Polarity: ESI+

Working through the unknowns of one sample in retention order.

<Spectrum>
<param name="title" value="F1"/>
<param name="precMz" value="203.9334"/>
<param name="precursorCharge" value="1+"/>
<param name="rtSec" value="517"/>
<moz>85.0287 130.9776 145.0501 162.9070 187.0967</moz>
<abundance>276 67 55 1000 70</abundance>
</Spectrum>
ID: Reads as inorganic or metal-containing ion. This scan alone may not settle the call.

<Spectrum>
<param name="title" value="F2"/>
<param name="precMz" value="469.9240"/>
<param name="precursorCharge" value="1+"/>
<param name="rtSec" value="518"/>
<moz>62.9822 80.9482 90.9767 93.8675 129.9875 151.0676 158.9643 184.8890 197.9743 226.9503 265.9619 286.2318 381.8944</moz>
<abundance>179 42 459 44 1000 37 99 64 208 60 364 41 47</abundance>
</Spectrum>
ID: Reads as inorganic or metal-containing ion.

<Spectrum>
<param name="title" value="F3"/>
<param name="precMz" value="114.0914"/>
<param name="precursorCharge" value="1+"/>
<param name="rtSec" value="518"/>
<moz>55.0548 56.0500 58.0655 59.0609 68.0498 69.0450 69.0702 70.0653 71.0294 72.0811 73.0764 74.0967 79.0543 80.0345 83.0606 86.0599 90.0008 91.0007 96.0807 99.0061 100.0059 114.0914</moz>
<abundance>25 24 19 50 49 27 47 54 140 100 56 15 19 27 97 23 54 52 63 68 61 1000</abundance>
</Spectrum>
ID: C6H12NO+; most likely C6H11NO as [M+H]+. No structure assigned.

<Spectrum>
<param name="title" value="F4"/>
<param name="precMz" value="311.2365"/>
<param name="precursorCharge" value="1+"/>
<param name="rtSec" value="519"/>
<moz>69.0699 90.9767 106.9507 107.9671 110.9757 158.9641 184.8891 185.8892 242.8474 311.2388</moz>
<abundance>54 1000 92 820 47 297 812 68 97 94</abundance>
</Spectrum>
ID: Best ion formula, uncertain: C22H31O+. This scan alone may not settle the call. Some main peaks are unassigned, so the spectrum may be mixed.

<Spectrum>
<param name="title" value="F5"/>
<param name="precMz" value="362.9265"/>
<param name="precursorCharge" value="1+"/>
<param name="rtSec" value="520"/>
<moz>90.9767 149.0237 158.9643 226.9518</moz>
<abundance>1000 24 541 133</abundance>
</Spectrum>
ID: Reads as salt cluster ion (C5H5O10Na6+).

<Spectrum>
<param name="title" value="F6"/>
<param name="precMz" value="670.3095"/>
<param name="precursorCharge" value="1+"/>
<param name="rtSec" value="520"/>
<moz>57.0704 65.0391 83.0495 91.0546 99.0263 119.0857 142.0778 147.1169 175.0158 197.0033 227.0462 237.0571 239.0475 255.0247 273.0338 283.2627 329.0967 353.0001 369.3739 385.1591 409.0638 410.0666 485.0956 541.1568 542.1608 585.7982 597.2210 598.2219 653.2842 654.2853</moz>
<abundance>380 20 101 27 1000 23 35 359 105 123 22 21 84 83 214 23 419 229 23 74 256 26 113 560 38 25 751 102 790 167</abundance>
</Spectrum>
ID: Losses from the precursor: NH3 to 653.2842. Small ions: 147.1169 C11H15+, 83.0495 C5H7O+, 57.0704 C4H9+. No formula scored well. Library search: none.

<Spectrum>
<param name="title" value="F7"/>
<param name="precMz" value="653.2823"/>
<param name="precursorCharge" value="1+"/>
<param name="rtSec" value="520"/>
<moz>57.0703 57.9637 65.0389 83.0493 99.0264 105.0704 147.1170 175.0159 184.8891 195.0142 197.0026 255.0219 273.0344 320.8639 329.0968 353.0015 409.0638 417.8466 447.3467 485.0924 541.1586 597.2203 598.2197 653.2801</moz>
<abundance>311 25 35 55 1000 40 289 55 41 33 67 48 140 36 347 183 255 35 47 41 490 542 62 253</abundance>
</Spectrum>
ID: Losses from the precursor: C4H8 to 597.2203. Small ions: 147.1170 C11H15+, 83.0493 C5H7O+, 57.0703 C4H9+. Ranked ion formulas (unconfirmed): C29H49O14S+ (80% of fragment height). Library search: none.

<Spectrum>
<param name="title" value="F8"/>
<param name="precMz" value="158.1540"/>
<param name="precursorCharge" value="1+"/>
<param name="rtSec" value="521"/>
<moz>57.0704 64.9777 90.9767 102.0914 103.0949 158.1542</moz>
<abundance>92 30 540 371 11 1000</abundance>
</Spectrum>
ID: C9H20NO+; most likely C9H19NO as [M+H]+. No structure assigned.

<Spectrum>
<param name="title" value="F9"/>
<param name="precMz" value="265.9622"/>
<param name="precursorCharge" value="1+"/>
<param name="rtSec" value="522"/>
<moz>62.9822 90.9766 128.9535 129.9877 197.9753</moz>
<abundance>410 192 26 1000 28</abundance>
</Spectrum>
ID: Reads as inorganic or metal-containing ion.

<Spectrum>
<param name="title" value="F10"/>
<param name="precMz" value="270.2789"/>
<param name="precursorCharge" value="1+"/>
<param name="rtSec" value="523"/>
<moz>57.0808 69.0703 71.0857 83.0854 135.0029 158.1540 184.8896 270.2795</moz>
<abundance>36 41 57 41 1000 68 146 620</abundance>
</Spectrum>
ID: Best ion formula, uncertain: C17H36NO+. Some main peaks are unassigned, so the spectrum may be mixed.

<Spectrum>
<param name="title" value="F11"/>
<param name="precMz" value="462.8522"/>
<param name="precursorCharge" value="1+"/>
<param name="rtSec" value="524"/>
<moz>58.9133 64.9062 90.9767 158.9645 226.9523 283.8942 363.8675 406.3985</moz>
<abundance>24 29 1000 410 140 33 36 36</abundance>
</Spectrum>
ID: Reads as salt cluster ion (C4H8O10Cl2Na6K+).

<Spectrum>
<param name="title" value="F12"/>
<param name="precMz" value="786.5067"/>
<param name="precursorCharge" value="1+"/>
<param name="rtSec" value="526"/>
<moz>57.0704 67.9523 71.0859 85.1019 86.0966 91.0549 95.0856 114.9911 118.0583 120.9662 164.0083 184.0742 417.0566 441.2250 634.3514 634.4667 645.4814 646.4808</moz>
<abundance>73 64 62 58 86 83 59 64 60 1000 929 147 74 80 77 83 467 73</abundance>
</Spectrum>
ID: The ion is C43H74NNaO8P+.

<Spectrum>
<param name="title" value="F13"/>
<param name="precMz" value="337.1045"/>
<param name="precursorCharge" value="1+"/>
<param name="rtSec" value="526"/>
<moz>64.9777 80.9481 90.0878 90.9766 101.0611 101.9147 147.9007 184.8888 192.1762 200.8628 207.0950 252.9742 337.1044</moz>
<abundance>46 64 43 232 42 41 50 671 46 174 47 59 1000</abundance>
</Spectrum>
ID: The ion is C18H18NaO5+. This ion alone may not settle the call. Some main peaks are unassigned, so the spectrum may be mixed.

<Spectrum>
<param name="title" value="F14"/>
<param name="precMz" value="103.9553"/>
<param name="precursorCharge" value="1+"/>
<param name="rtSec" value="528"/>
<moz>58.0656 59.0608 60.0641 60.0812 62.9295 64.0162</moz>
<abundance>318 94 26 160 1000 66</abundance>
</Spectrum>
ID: No formula scored well. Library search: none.

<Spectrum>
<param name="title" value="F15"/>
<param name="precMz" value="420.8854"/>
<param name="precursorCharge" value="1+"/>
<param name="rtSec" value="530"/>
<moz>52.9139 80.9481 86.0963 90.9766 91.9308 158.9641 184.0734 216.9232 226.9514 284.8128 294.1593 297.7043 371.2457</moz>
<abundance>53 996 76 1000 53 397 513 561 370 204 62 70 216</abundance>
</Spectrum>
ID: Reads as inorganic or metal-containing ion.

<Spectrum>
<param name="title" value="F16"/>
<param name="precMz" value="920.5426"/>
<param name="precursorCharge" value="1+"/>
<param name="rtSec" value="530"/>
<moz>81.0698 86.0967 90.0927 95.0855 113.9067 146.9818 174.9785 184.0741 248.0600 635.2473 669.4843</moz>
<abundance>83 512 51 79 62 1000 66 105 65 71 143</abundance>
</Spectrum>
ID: Small ions: 95.0855 C7H11+, 86.0967 C5H12N+, 81.0698 C6H9+. No formula scored well. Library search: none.
